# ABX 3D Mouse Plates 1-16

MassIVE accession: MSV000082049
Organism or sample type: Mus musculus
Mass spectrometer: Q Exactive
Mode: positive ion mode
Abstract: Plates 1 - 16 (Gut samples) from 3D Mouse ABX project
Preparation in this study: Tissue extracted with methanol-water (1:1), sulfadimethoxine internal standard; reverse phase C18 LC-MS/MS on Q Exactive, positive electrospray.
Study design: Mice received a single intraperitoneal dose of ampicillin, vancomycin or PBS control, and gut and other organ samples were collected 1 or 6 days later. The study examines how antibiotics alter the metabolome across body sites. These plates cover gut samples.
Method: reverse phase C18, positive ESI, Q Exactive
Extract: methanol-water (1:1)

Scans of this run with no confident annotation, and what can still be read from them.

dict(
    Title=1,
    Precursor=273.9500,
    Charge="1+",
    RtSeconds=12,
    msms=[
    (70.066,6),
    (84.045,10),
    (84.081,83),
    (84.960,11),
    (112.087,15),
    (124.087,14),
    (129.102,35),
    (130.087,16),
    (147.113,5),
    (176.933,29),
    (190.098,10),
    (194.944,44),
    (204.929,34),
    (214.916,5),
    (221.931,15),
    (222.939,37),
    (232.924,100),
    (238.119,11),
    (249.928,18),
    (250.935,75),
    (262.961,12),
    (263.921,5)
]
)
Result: Reads as inorganic or metal-containing ion. A better scan would help confirm this. (p = 0.78)

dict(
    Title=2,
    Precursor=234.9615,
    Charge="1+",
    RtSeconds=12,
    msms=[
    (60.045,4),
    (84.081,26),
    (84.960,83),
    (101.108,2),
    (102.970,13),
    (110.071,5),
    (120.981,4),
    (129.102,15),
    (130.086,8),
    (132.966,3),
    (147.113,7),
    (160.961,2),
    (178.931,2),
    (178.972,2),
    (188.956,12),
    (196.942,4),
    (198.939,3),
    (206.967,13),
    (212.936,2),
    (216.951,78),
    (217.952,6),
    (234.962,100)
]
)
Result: Reads as inorganic or metal-containing ion. A better scan would help confirm this. (p = 0.78)

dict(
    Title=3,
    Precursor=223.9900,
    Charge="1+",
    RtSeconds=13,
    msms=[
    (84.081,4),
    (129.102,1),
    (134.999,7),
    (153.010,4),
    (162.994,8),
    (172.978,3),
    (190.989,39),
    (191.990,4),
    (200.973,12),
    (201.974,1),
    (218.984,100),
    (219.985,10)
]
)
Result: Reads as metal adduct ion. (p = 0.58)

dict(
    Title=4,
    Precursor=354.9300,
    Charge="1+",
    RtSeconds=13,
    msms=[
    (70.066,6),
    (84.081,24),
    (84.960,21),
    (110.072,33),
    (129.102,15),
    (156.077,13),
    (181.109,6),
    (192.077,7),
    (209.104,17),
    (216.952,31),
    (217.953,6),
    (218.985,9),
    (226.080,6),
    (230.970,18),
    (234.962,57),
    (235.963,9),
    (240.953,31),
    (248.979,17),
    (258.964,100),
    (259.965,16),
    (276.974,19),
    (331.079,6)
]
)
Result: Reads as metal adduct ion. (p = 0.52)

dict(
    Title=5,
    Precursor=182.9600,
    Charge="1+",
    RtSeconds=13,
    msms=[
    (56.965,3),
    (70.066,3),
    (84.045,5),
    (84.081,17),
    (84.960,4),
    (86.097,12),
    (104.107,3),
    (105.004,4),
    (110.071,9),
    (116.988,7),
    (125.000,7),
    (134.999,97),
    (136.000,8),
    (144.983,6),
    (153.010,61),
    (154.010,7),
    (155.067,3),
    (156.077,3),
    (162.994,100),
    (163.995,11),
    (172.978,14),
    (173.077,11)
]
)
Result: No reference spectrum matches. No confident formula.

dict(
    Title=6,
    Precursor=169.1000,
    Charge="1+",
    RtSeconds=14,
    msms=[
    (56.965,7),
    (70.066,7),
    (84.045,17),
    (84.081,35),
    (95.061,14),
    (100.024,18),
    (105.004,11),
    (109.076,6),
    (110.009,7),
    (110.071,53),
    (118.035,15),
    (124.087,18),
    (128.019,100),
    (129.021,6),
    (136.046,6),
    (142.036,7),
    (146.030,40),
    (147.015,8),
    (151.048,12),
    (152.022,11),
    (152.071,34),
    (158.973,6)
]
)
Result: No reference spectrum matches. No confident formula.

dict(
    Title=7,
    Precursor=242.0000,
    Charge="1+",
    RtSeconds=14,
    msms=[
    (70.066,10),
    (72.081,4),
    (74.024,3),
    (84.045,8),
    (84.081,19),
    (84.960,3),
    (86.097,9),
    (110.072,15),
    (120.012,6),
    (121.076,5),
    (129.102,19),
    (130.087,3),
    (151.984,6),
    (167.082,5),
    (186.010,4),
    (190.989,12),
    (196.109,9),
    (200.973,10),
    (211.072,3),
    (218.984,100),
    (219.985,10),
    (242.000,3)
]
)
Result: Reads as inorganic or metal-containing ion. A better scan would help confirm this. (p = 0.78)

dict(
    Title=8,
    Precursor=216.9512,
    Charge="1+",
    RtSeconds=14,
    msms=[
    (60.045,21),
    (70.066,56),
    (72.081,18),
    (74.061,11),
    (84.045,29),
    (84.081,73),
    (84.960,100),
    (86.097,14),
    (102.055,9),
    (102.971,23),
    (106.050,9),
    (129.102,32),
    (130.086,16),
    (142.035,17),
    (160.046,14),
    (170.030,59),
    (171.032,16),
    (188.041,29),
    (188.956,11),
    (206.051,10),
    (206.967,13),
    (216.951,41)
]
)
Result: Reads as inorganic or metal-containing ion. A better scan would help confirm this. (p = 0.78)
